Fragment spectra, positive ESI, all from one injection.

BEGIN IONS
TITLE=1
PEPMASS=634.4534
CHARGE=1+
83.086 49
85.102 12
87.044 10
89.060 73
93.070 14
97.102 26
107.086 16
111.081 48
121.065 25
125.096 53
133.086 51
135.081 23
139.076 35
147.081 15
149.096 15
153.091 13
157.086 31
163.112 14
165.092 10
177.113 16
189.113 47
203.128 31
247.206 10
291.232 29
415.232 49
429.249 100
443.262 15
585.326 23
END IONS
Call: Ion formula C33H64NO10+; adduct and structure open. tR 10.7 min.
Peak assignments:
83.086 = C6H11+
85.102 = C6H13+
87.044 = C4H7O2+
89.060 = C4H9O2+
93.070 = C7H9+
97.102 = C7H13+
107.086 = C8H11+
111.081 = C7H11O+
121.065 = C8H9O+
125.096 = C8H13O+
133.086 = C6H13O3+
135.081 = C9H11O+
139.076 = C8H11O2+
147.081 = C10H11O+
149.096 = C10H13O+
153.091 = C9H13O2+
157.086 = C8H13O3+
163.112 = C11H15O+
165.092 = C10H13O2+
177.113 = C8H17O4+
189.113 = C9H17O4+
203.128 = C10H19O4+
247.206 = C17H27O+
291.232 = C19H31O2+

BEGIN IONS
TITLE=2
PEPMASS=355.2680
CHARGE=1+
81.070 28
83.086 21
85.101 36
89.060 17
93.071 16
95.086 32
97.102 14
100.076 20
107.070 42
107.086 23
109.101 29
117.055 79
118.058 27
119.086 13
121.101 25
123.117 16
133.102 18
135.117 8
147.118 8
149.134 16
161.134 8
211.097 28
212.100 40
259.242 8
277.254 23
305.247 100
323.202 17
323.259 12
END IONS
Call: Ion formula C20H36NO4+; adduct and structure open. The selected precursor is its M+1 isotope peak. tR 11.0 min.

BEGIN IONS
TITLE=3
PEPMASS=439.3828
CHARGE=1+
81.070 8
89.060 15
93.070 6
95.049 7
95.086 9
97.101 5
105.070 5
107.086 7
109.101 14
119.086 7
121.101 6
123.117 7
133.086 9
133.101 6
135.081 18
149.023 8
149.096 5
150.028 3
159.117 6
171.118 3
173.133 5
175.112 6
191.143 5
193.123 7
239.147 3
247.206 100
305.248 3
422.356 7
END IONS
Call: Small ions: 173.133 C13H17+, 159.117 C12H15+, 135.081 C9H11O+, 133.101 C10H13+, 133.086 C6H13O3+, 123.117 C9H15+, 121.101 C9H13+, 119.086 C9H11+, 109.101 C8H13+, 107.086 C8H11+, 105.070 C8H9+, 97.101 C7H13+, 95.086 C7H11+, 95.049 C6H7O+, 93.070 C7H9+, 89.060 C4H9O2+, 81.070 C6H9+. No formula scored well. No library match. tR 11.1 min.

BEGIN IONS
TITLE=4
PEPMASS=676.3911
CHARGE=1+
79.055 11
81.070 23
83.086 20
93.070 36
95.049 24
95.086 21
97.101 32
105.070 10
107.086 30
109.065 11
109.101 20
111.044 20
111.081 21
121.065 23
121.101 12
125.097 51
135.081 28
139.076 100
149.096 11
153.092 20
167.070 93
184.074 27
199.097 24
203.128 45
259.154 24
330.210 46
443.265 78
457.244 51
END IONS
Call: Tentative composition C33H58NO13+. tR 10.6 min.
Peak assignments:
79.055 = C6H7+
81.070 = C6H9+
83.086 = C6H11+
93.070 = C7H9+
95.049 = C6H7O+
95.086 = C7H11+
97.101 = C7H13+
105.070 = C8H9+
107.086 = C8H11+
109.065 = C7H9O+
109.101 = C8H13+
111.044 = C6H7O2+
111.081 = C7H11O+
121.065 = C8H9O+
121.101 = C9H13+
125.097 = C8H13O+
135.081 = C9H11O+
139.076 = C8H11O2+
149.096 = C10H13O+
153.092 = C9H13O2+
167.070 = C9H11O3+
184.074 = C9H12O4+•
199.097 = C10H15O4+
203.128 = C10H19O4+
259.154 = C13H23O5+
443.265 = C23H39O8+
457.244 = C23H37O9+

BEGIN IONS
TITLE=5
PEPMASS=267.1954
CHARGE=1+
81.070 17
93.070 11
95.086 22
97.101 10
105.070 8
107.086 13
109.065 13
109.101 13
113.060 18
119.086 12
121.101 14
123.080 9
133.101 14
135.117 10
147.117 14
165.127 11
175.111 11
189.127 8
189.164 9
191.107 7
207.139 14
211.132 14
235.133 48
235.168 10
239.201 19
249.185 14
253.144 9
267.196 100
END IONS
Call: Ion formula C16H27O3+; adduct and structure open. tR 10.0 min.
Peak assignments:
81.070 = C6H9+ (loss of C10H18O3)
93.070 = C7H9+ (loss of C9H18O3)
95.086 = C7H11+ (loss of C9H16O3)
97.101 = C7H13+ (loss of C9H14O3)
105.070 = C8H9+ (loss of C8H18O3)
107.086 = C8H11+ (loss of C8H16O3)
109.065 = C7H9O+ (loss of C9H18O2)
109.101 = C8H13+ (loss of C8H14O3)
113.060 = C6H9O2+ (loss of C10H18O)
119.086 = C9H11+ (loss of C7H16O3)
121.101 = C9H13+ (loss of C7H14O3)
123.080 = C8H11O+ (loss of C8H16O2)
133.101 = C10H13+ (loss of C6H14O3)
135.117 = C10H15+ (loss of C6H12O3)
147.117 = C11H15+ (loss of C5H12O3)
165.127 = C11H17O+ (loss of C5H10O2)
189.127 = C13H17O+ (loss of C3H10O2)
189.164 = C14H21+ (loss of C2H6O3)
207.139 = C13H19O2+ (loss of C3H8O)
211.132 = C12H19O3+ (loss of C4H8)
239.201 = C15H27O2+ (loss of CO)
249.185 = C16H25O2+ (loss of H2O)
267.196 = C16H27O3+ precursor

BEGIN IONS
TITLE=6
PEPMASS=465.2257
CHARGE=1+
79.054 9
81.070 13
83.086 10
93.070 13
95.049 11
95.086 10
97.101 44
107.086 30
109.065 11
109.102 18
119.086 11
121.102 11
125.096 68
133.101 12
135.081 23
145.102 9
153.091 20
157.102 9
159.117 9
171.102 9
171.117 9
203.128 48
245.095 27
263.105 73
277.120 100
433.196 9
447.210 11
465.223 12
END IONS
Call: Candidate ion formulas, none certain: C21H38O9P+ 0.54. The first would be C21H37O9P as [M+H]+. Assuming C21H38O9P+: main product ions: 277.120 C12H22O5P+, 263.105 C11H20O5P+, 245.095 C11H18O4P+, 203.128 C10H19O4+, 171.117 C13H15+, 171.102 C9H15O3+, 159.117 C12H15+, 157.102 C12H13+, 153.091 C9H13O2+, 145.102 C11H13+, 135.081 C9H11O+, 133.101 C10H13+, 125.096 C8H13O+, 121.102 C9H13+, 119.086 C9H11+, 109.102 C8H13+, 109.065 C7H9O+, 107.086 C8H11+, 97.101 C7H13+, 95.086 C7H11+, 95.049 C6H7O+, 93.070 C7H9+, 83.086 C6H11+, 81.070 C6H9+, 79.054 C6H7+. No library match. tR 10.2 min.

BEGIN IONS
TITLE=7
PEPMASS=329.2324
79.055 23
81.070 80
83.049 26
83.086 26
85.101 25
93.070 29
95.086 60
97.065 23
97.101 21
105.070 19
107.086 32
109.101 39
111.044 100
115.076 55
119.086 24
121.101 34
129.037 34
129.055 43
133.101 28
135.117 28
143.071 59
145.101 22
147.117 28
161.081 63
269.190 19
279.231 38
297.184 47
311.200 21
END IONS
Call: C18H33O5+; most likely C18H32O5 as [M+H]+. No structure assigned. tR 10.6 min.
Peak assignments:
79.055 = C6H7+
81.070 = C6H9+
83.049 = C5H7O+
83.086 = C6H11+
85.101 = C6H13+
93.070 = C7H9+
95.086 = C7H11+
97.065 = C6H9O+
97.101 = C7H13+
105.070 = C8H9+
107.086 = C8H11+
109.101 = C8H13+
111.044 = C6H7O2+
115.076 = C6H11O2+
119.086 = C9H11+
121.101 = C9H13+
129.055 = C6H9O3+
133.101 = C10H13+ (loss of C8H20O5)
135.117 = C10H15+ (loss of C8H18O5)
143.071 = C7H11O3+ (loss of C11H22O2)
145.101 = C11H13+ (loss of C7H20O5)
147.117 = C11H15+ (loss of C7H18O5)
161.081 = C7H13O4+ (loss of C11H20O)

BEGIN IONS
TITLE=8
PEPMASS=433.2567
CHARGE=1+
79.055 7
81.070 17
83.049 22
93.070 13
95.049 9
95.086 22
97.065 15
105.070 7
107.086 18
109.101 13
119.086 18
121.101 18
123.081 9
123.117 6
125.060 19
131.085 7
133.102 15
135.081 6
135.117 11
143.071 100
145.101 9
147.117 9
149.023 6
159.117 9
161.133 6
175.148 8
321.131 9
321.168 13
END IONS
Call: C23H38NaO6+; most likely C23H38O6 as [M+Na]+. No structure assigned. This ion alone may not settle the call. tR 10.8 min.
Peak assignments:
79.055 = C6H7+
81.070 = C6H9+
83.049 = C5H7O+
93.070 = C7H9+
95.049 = C6H7O+
95.086 = C7H11+
97.065 = C6H9O+
105.070 = C8H9+
107.086 = C8H11+
109.101 = C8H13+
119.086 = C9H11+
121.101 = C9H13+
123.081 = C8H11O+
123.117 = C9H15+
125.060 = C7H9O2+
131.085 = C10H11+
133.102 = C10H13+
135.081 = C9H11O+
135.117 = C10H15+
143.071 = C7H11O3+
145.101 = C11H13+
147.117 = C11H15+
149.023 = C8H5O3+
159.117 = C12H15+
161.133 = C12H17+
175.148 = C13H19+
321.131 = C15H22NaO6+ (loss of C8H16)
321.168 = C16H26NaO5+ (loss of C7H12O)

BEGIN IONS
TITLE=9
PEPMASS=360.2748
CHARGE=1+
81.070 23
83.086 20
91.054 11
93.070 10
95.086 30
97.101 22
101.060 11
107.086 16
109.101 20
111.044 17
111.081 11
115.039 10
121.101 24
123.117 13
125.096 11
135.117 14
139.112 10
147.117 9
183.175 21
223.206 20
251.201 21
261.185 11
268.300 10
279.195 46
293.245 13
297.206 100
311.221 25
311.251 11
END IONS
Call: C19H38NO5+; most likely C19H34O5 as [M+NH4]+. No structure assigned. tR 10.7 min.
Peak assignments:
81.070 = C6H9+
83.086 = C6H11+
91.054 = C7H7+
93.070 = C7H9+
95.086 = C7H11+
97.101 = C7H13+
101.060 = C5H9O2+
107.086 = C8H11+
109.101 = C8H13+
111.044 = C6H7O2+
111.081 = C7H11O+
115.039 = C5H7O3+
121.101 = C9H13+
123.117 = C9H15+
125.096 = C8H13O+
135.117 = C10H15+
139.112 = C9H15O+
147.117 = C11H15+
183.175 = C12H23O+ (loss of C7H15NO4)
223.206 = C15H27O+ (loss of C4H11NO4)
251.201 = C16H27O2+ (loss of C3H11NO3)
261.185 = C17H25O2+ (loss of C2H13NO3)
279.195 = C17H27O3+ (loss of C2H11NO2)
297.206 = C17H29O4+ (loss of C2H9NO)
311.221 = C18H31O4+ (loss of CH7NO)

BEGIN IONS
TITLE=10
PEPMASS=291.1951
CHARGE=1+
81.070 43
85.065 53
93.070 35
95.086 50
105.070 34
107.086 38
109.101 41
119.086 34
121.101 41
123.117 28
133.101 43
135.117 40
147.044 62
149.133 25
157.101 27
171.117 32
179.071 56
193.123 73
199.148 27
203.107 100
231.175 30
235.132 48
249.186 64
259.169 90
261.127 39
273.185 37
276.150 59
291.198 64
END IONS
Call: [M+H]+ of C18H26O3; a weak lead is COC(=O)C=Cc1cc(C(C)(C)C)c(O)c(C(C)(C)C)c1 or something close to it. tR 10.7 min.
Peak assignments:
81.070 = C6H9+
85.065 = C5H9O+
93.070 = C7H9+ (loss of C11H18O3)
95.086 = C7H11+ (loss of C11H16O3)
105.070 = C8H9+ (loss of C10H18O3)
107.086 = C8H11+ (loss of C10H16O3)
109.101 = C8H13+ (loss of C10H14O3)
119.086 = C9H11+ (loss of C9H16O3)
121.101 = C9H13+ (loss of C9H14O3)
123.117 = C9H15+ (loss of C9H12O3)
133.101 = C10H13+ (loss of C8H14O3)
135.117 = C10H15+ (loss of C8H12O3)
147.044 = C9H7O2+ (loss of C9H20O)
149.133 = C11H17+ (loss of C7H10O3)
157.101 = C12H13+ (loss of C6H14O3)
171.117 = C13H15+ (loss of C5H12O3)
179.071 = C10H11O3+ (loss of C8H16)
193.123 = C12H17O2+ (loss of C6H10O)
199.148 = C15H19+ (loss of C3H8O3)
203.107 = C13H15O2+ (loss of C5H12O)
231.175 = C16H23O+ (loss of C2H4O2)
249.186 = C16H25O2+ (loss of C2H2O)
259.169 = C17H23O2+ (loss of CH4O)
273.185 = C18H25O2+ (loss of H2O)
291.198 = C18H27O3+ precursor
Chance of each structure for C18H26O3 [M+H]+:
COC(=O)C=Cc1cc(C(C)(C)C)c(O)c(C(C)(C)C)c1, p=0.27
COC(=O)C=Cc1cc(C(C)(C)C)cc(C(C)(C)C)c1O, p=0.03
none of these, p=0.70

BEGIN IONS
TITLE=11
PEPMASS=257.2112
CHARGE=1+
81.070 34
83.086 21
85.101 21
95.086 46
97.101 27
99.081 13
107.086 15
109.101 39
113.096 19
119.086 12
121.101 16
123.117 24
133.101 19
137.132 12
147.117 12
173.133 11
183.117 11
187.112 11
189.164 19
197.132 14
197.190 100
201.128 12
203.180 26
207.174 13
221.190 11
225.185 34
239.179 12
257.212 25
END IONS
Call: C15H29O3+; most likely C15H28O3 as [M+H]+. No structure assigned. tR 10.8 min.
Peak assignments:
81.070 = C6H9+ (loss of C9H20O3)
83.086 = C6H11+ (loss of C9H18O3)
85.101 = C6H13+ (loss of C9H16O3)
95.086 = C7H11+ (loss of C8H18O3)
97.101 = C7H13+ (loss of C8H16O3)
99.081 = C6H11O+ (loss of C9H18O2)
107.086 = C8H11+ (loss of C7H18O3)
109.101 = C8H13+ (loss of C7H16O3)
113.096 = C7H13O+ (loss of C8H16O2)
119.086 = C9H11+ (loss of C6H18O3)
121.101 = C9H13+ (loss of C6H16O3)
123.117 = C9H15+ (loss of C6H14O3)
133.101 = C10H13+ (loss of C5H16O3)
137.132 = C10H17+ (loss of C5H12O3)
173.133 = C13H17+ (loss of C2H12O3)
189.164 = C14H21+ (loss of CH8O3)
197.190 = C13H25O+ (loss of C2H4O2)
203.180 = C15H23+ (loss of 3 H2O)
207.174 = C14H23O+ (loss of CH6O2)
221.190 = C15H25O+ (loss of 2 H2O)
225.185 = C14H25O2+ (loss of CH4O)
257.212 = C15H29O3+ precursor

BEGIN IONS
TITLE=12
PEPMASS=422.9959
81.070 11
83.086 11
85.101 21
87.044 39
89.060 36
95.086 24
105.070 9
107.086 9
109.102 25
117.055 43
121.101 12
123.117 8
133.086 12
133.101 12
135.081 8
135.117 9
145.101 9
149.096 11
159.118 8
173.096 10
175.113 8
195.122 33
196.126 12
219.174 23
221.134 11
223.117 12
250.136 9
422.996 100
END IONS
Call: Small ions: 149.096 C10H13O+, 145.101 C11H13+, 135.117 C10H15+, 135.081 C9H11O+, 133.101 C10H13+, 133.086 C6H13O3+, 123.117 C9H15+, 121.101 C9H13+, 117.055 C5H9O3+, 109.102 C8H13+, 107.086 C8H11+, 105.070 C8H9+, 95.086 C7H11+, 89.060 C4H9O2+, 87.044 C4H7O2+, 85.101 C6H13+, 83.086 C6H11+, 81.070 C6H9+. Often a marker: 133.086 (polyethylene glycol unit), 89.060 (polyethylene glycol unit); isomers are possible. No formula scored well. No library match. tR 11.2 min.

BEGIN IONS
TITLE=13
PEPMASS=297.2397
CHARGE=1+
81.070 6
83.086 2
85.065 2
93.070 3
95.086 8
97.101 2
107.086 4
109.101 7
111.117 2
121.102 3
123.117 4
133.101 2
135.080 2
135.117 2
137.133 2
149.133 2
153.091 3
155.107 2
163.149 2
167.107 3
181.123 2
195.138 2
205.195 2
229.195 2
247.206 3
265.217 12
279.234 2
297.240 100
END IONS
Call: C16H34NaO3+; most likely C16H34O3 as [M+Na]+. No structure assigned. This ion alone may not settle the call. tR 10.9 min.
Peak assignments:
81.070 = C6H9+
83.086 = C6H11+
85.065 = C5H9O+
93.070 = C7H9+
95.086 = C7H11+
97.101 = C7H13+
107.086 = C8H11+ (loss of C8H23NaO3)
109.101 = C8H13+ (loss of C8H21NaO3)
111.117 = C8H15+ (loss of C8H19NaO3)
121.102 = C9H13+ (loss of C7H21NaO3)
123.117 = C9H15+ (loss of C7H19NaO3)
135.117 = C10H15+ (loss of C6H19NaO3)
137.133 = C10H17+ (loss of C6H17NaO3)
149.133 = C11H17+ (loss of C5H17NaO3)
163.149 = C12H19+ (loss of C4H15NaO3)
205.195 = C15H25+ (loss of CH9NaO3)
297.240 = C16H34NaO3+ precursor

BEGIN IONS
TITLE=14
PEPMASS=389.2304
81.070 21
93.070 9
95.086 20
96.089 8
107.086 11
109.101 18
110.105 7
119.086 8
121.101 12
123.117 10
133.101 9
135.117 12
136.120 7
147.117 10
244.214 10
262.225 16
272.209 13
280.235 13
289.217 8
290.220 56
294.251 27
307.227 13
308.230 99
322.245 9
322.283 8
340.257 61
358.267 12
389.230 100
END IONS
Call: Tentative composition C21H34NaO5+. This ion alone may not settle the call. tR 10.8 min.

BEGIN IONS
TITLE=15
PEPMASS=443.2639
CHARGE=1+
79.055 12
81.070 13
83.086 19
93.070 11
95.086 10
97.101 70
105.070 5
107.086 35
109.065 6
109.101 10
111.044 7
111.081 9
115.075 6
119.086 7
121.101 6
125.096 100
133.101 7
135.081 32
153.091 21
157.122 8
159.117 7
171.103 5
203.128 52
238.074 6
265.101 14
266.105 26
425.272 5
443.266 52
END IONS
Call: C23H39O8+; most likely C23H38O8 as [M+H]+. No structure assigned. tR 10.1 min.
Peak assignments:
79.055 = C6H7+
81.070 = C6H9+
83.086 = C6H11+
93.070 = C7H9+
95.086 = C7H11+
97.101 = C7H13+
105.070 = C8H9+
107.086 = C8H11+
109.065 = C7H9O+
109.101 = C8H13+
111.044 = C6H7O2+
111.081 = C7H11O+
115.075 = C6H11O2+
119.086 = C9H11+
121.101 = C9H13+
125.096 = C8H13O+
133.101 = C10H13+
135.081 = C9H11O+
153.091 = C9H13O2+
157.122 = C9H17O2+
159.117 = C12H15+
203.128 = C10H19O4+
443.266 = C23H39O8+ precursor

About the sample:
Source given for the study: environmental samples
Instrument: Q-Exactive
Preparation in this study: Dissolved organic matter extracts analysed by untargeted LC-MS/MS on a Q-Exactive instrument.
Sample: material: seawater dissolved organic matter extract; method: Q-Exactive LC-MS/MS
Project: DOM Scripps Pier - 02162016
